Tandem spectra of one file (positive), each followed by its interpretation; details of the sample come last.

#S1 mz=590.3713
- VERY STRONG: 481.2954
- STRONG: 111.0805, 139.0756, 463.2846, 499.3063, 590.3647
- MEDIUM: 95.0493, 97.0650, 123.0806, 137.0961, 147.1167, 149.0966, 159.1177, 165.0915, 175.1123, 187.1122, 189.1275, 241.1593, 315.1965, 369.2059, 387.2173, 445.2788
[M+NH4]+ of C33H48O8; best candidate, uncertain: CCC(=O)OC(C)(C)C=CC(=O)C(C)(O)C1C(O)CC2(C)C3CC=C4C(CC(O)C(=O)C4(C)C)C3(C)C(=O)CC12C. Class: Steroids and steroid derivatives. Eluted at 4.4 min.
Fragment ions: 95.0493 C6H7O+; 97.0650 C6H9O+; 111.0805 C7H11O+; 123.0806 C8H11O+; 137.0961 C9H13O+; 139.0756 C8H11O2+; 147.1167 C11H15+; 149.0966 C10H13O+; 159.1177 C12H15+; 165.0915 C10H13O2+; 175.1123 C12H15O+; 187.1122 C13H15O+; 189.1275 C13H17O+; 241.1593 C17H21O+; 315.1965 C20H27O3+; 369.2059 C23H29O4+; 387.2173 C23H31O5+; 445.2788 C23H41O8+ loss of C10H11N; 463.2846 C30H39O4+ loss of C3H13NO4; 481.2954 C30H41O5+ loss of C3H11NO3; 499.3063 C30H43O6+ loss of C3H9NO2; 590.3647 C33H52NO8+ (precursor)
Chance of each structure for C33H48O8 [M+NH4]+: CCC(=O)OC(C)(C)C=CC(=O)C(C)(O)C1C(O)CC2(C)C3CC=C4C(CC(O)C(=O)C4(C)C)C3(C)C(=O)CC12C 0.62; something else 0.38

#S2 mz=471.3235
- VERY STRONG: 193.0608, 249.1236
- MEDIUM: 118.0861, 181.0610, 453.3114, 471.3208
Ranked ion formulas (unconfirmed): C28H43N2O4+ (score 0.51, explains 100%). Top candidate: [M+H]+ of C28H42N2O4. Assuming C28H43N2O4+: assigned ions: 453.3114 C28H41N2O3+, 249.1236 C13H17N2O3+, 193.0608 C9H9N2O3+, 181.0610 C8H9N2O3+, 118.0861 C5H12NO2+. Eluted at 4.5 min.

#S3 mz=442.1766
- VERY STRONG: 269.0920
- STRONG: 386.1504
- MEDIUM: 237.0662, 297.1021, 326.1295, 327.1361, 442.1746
Tentative composition C26H24N3O4+. Eluted at 4.6 min.
Fragment ions: 237.0662 C14H9N2O2+; 269.0920 C15H13N2O3+ loss of C11H11NO; 297.1021 C20H13N2O+ loss of C6H11NO3; 326.1295 C21H16N3O+ loss of C5H8O3; 386.1504 C23H20N3O3+ loss of C3H4O; 442.1746 C26H24N3O4+ (precursor)

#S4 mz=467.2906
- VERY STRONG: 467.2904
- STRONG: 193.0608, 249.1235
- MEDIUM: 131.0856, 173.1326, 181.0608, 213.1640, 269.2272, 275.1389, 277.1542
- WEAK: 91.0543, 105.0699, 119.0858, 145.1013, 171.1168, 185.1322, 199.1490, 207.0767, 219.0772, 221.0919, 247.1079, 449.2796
Losses from the precursor: H2O to 449.2796. Ranked ion formulas (unconfirmed): C28H39N2O4+ (score 0.83, explains 100%). Top candidate: [M+H]+ of C28H38N2O4. Assuming C28H39N2O4+: peaks explained: 449.2796 C28H37N2O3+, 277.1542 C15H21N2O3+, 275.1389 C15H19N2O3+, 269.2272 C20H29+, 249.1235 C13H17N2O3+, 247.1079 C13H15N2O3+, 221.0919 C11H13N2O3+, 219.0772 C11H11N2O3+, 213.1640 C16H21+, 207.0767 C10H11N2O3+, 199.1490 C15H19+, 193.0608 C9H9N2O3+, 185.1322 C14H17+, 181.0608 C8H9N2O3+, 173.1326 C13H17+, 171.1168 C13H15+, 145.1013 C11H13+, 131.0856 C10H11+, 119.0858 C9H11+, 105.0699 C8H9+, 91.0543 C7H7+. Eluted at 4.6 min.

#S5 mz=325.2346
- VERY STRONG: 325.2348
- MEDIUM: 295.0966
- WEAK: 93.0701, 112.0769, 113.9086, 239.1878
Ion formula C17H34NaO4+; adduct and structure open. Another ion of the same compound would help confirm this. Eluted at 4.7 min.

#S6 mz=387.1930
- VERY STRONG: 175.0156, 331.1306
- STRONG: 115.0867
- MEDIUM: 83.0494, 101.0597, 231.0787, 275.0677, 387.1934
Losses from the precursor: C4H8 to 331.1306. Low-mass fragments fit 115.0867 C5H11N2O+, 101.0597 C5H9O2+, 83.0494 C5H7O+. Eluted at 4.7 min.

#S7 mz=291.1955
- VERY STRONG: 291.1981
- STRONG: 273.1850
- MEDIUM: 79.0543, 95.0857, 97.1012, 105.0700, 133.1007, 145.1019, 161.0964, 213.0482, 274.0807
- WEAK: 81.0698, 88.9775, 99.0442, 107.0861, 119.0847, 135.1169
Losses from the precursor: H2O to 273.1850. Low-mass fragments fit 145.1019 C11H13+, 135.1169 C10H15+, 133.1007 C10H13+, 107.0861 C8H11+, 105.0700 C8H9+, 99.0442 C5H7O2+, 97.1012 C7H13+, 95.0857 C7H11+, 81.0698 C6H9+, 79.0543 C6H7+. Eluted at 5.0 min.

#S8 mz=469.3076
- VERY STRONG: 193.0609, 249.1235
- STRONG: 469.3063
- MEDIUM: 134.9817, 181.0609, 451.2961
Ranked ion formulas (unconfirmed): C28H41N2O4+ (score 0.65, explains 95%). Top candidate: [M+H]+ of C28H40N2O4. Assuming C28H41N2O4+: fragment formulas: 451.2961 C28H39N2O3+, 249.1235 C13H17N2O3+, 193.0609 C9H9N2O3+, 181.0609 C8H9N2O3+. Eluted at 5.1 min.

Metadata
Organism: Cucumis melo
Acquired on: Q Exactive
Material: root
Treatment: Bacillus FZB42
Dataset: bacterized plants
MassIVE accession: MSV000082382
